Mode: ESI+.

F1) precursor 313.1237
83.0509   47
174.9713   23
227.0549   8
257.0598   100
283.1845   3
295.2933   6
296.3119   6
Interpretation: Tentative formulas, best first: C15H22O5P+ (49% of fragment height). Precursor loses C4H8 to 257.0598. By mass alone: 83.0509 C5H7O+. RT 10.3 min.

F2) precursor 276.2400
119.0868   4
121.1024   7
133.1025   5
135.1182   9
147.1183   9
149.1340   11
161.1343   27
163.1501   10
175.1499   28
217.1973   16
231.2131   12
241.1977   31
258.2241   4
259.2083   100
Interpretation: No confident match or formula. RT 10.5 min.

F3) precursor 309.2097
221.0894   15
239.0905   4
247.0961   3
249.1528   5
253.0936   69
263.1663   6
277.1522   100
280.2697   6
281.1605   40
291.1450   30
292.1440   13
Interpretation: Ion formula C18H29O4+; adduct and structure open. This scan alone may not settle the call. Some main peaks are unassigned, so the spectrum may be mixed. RT 10.7 min.

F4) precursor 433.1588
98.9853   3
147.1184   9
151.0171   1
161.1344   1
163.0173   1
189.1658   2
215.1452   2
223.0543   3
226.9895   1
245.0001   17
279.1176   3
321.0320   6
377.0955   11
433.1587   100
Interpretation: Precursor loses C4H8 to 377.0955. By mass alone: 161.1344 C12H17+, 147.1184 C11H15+. RT 10.8 min.

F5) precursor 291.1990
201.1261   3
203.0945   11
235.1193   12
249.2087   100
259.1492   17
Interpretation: Ion formula C18H27O3+; adduct and structure open. This scan alone may not settle the call. Some main peaks are unassigned, so the spectrum may be mixed. RT 10.8 min.

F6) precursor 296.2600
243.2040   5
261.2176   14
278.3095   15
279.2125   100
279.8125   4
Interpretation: Ion formula C18H34NO2+; adduct and structure open. This scan alone may not settle the call. Some main peaks are unassigned, so the spectrum may be mixed. RT 11.0 min.

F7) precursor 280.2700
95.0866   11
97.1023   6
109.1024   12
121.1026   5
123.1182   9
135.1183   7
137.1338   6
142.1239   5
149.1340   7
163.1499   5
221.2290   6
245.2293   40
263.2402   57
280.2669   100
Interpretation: Unknown. RT 11.0 min.

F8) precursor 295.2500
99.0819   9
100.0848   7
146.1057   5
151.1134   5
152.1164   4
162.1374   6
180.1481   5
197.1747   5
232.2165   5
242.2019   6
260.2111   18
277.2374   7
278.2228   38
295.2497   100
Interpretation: Tentative formulas, best first: C14H32N4NaO+ (61% of fragment height). Precursor loses NH3 to 278.2228. RT 11.0 min.

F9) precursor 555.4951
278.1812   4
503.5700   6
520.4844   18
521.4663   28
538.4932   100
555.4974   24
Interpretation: Tentative formulas, best first: C36H63N2O2+ (79% of fragment height). RT 11.1 min.

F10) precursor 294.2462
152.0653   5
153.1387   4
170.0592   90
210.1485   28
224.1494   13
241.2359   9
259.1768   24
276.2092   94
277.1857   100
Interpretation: Best ion formula, uncertain: C18H32NO2+. This scan alone may not settle the call. Some main peaks are unassigned, so the spectrum may be mixed. RT 11.3 min.

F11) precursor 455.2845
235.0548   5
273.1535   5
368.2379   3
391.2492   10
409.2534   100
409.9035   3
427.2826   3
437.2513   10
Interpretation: Best ion formula, uncertain: C28H39O5+. This scan alone may not settle the call. Some main peaks are unassigned, so the spectrum may be mixed. RT 11.3 min.

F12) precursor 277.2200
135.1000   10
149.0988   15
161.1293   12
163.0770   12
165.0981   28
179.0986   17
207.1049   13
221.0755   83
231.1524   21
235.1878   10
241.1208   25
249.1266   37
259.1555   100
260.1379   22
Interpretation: Best ion formula, uncertain: C18H29O2+. This scan alone may not settle the call. Some main peaks are unassigned, so the spectrum may be mixed. RT 11.6 min.

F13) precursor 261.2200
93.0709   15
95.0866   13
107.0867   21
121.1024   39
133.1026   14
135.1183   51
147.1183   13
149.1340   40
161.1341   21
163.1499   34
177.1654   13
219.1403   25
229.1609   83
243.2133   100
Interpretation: By mass alone: 95.0866 C7H11+. RT 11.6 min.

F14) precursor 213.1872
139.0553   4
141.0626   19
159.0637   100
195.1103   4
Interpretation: Best ion formula, uncertain: C13H25O2+. Some main peaks are unassigned, so the spectrum may be mixed. RT 11.6 min.

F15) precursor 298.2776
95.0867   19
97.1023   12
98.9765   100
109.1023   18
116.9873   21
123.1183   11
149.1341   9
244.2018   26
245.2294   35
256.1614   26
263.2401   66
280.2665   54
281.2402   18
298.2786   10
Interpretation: Best ion formula, uncertain: C18H36NO2+. Estimated probability 0.78. RT 11.7 min.
Peak assignments: m/z 298.2786 C18H36NO2+ (precursor) | m/z 280.2665 C18H34NO+ (loss of H2O) | m/z 263.2401 C18H31O+ (loss of H2O + NH3) | m/z 245.2294 C18H29+ (loss of 2 H2O + NH3) | m/z 149.1341 C11H17+ | m/z 123.1183 C9H15+ | m/z 109.1023 C8H13+ | m/z 97.1023 C7H13+ | m/z 95.0867 C7H11+

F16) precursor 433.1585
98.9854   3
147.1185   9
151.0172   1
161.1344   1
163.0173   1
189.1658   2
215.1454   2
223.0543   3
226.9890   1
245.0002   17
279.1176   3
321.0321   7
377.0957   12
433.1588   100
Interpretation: Precursor loses C4H8 to 377.0957. By mass alone: 161.1344 C12H17+, 147.1185 C11H15+. RT 11.8 min.

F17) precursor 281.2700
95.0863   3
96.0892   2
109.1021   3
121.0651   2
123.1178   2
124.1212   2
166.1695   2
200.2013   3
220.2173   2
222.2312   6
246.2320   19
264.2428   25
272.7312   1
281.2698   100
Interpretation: Best ion formula, uncertain: C18H34NO+. The selected precursor is its M+1 isotope peak. RT 12.0 min.

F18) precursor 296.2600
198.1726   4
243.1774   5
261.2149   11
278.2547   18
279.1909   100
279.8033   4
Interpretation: Ion formula C18H34NO2+; adduct and structure open. This scan alone may not settle the call. Some main peaks are unassigned, so the spectrum may be mixed. RT 12.1 min.

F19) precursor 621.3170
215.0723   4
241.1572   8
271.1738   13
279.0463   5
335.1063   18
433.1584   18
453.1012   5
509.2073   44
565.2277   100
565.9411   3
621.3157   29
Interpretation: Ion formula C33H51O7P2+; adduct and structure open. This scan alone may not settle the call. Some main peaks are unassigned, so the spectrum may be mixed. RT 12.1 min.

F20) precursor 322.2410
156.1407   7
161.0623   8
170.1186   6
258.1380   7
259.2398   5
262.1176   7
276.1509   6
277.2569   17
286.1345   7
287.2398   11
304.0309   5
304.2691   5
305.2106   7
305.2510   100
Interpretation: Ion formula C19H32NO3+; adduct and structure open. This scan alone may not settle the call. RT 12.1 min.

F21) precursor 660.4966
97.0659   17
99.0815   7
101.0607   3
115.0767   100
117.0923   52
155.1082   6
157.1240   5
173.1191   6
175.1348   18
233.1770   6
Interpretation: Best ion formula, uncertain: C32H70NO12+. Estimated probability 0.65. RT 12.4 min.
Peak assignments: m/z 233.1770 C12H25O4+ | m/z 175.1348 C9H19O3+ | m/z 173.1191 C9H17O3+ | m/z 157.1240 C9H17O2+ | m/z 155.1082 C9H15O2+ | m/z 117.0923 C6H13O2+ | m/z 115.0767 C6H11O2+ | m/z 99.0815 C6H11O+ | m/z 97.0659 C6H9O+

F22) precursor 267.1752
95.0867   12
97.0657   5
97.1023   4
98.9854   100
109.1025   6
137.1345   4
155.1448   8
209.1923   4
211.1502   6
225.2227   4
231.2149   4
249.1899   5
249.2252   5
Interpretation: Likely formula C12H27O4P ([M+H]+, ion C12H28O4P+). Estimated probability 0.86. RT 12.7 min.
Peak assignments: m/z 155.1448 C10H19O+ | m/z 109.1025 C8H13+ | m/z 98.9854 H4O4P+ | m/z 97.0657 C6H9O+ | m/z 95.0867 C7H11+
Structure candidates for C12H27O4P [M+H]+, most likely first: Tributyl phosphate, CCCCOP(=O)(OCCCC)OCCCC, p=0.17 | Triisobutyl phosphate, CC(C)COP(=O)(OCC(C)C)OCC(C)C, p=0.03 | other, p=0.80

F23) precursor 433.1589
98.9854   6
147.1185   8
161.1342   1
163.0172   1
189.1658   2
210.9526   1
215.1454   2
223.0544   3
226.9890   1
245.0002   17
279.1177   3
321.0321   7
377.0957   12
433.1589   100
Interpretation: Precursor loses C4H8 to 377.0957. By mass alone: 161.1342 C12H17+, 147.1185 C11H15+. RT 12.8 min.

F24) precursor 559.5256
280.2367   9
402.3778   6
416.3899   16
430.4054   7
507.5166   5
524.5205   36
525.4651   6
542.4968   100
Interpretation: Best ion formula, uncertain: C36H67N2O2+. Estimated probability 0.55. RT 13.1 min.
Peak assignments: m/z 542.4968 C36H64NO2+ (loss of NH3) | m/z 402.3778 C27H48NO+

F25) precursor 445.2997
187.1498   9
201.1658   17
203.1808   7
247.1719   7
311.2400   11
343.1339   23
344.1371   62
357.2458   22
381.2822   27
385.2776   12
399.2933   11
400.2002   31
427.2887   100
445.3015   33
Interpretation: Likely formula C27H40O5 ([M+H]+, ion C27H41O5+). Estimated probability 0.79. RT 13.2 min.
Peak assignments: m/z 445.3015 C27H41O5+ (precursor) | m/z 427.2887 C27H39O4+ (loss of H2O) | m/z 399.2933 C26H39O3+ (loss of CH2O2) | m/z 385.2776 C25H37O3+ (loss of C2H4O2) | m/z 381.2822 C26H37O2+ (loss of CH2O2 + H2O) | m/z 357.2458 C23H33O3+ (loss of C4H8O2) | m/z 311.2400 C22H31O+ | m/z 247.1719 C16H23O2+ | m/z 203.1808 C15H23+ | m/z 201.1658 C15H21+ | m/z 187.1498 C14H19+

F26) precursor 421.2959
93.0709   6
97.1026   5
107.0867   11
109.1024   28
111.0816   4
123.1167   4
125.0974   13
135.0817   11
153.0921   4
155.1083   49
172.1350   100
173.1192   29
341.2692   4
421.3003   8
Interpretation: By mass alone: 109.1024 C8H13+, 107.0867 C8H11+, 97.1026 C7H13+, 93.0709 C7H9+. RT 13.6 min.

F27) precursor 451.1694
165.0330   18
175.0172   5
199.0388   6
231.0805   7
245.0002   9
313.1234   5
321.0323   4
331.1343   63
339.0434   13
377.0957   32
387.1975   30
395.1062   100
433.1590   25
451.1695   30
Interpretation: Tentative formulas, best first: C21H28N2O7P+ (100% of fragment height). Precursor loses H2O to 433.1590, C4H8 to 395.1062. RT 13.8 min.

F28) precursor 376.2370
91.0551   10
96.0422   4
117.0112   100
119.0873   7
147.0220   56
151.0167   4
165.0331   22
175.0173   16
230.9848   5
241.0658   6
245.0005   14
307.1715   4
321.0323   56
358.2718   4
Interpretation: By mass alone: 119.0873 C9H11+, 91.0551 C7H7+. RT 13.8 min.

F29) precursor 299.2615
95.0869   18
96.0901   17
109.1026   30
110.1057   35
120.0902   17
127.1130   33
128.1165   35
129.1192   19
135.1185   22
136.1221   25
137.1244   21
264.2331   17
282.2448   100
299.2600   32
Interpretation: Best ion formula, uncertain: C18H35O3+. This scan alone may not settle the call. RT 13.9 min.

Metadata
Organism: Mus musculus
Acquired on: LTQ Orbitrap Velos
Preparation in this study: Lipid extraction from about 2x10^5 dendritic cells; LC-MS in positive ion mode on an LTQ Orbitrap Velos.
Time: 4 h
Method: lipidomics, positive mode, LTQ Orbitrap Velos
Treatment: mock inoculum
Material: dendritic cells
Study: Mouse dendritic cell lipidome response to wild-type West Nile virus (WNV-NY)
MassIVE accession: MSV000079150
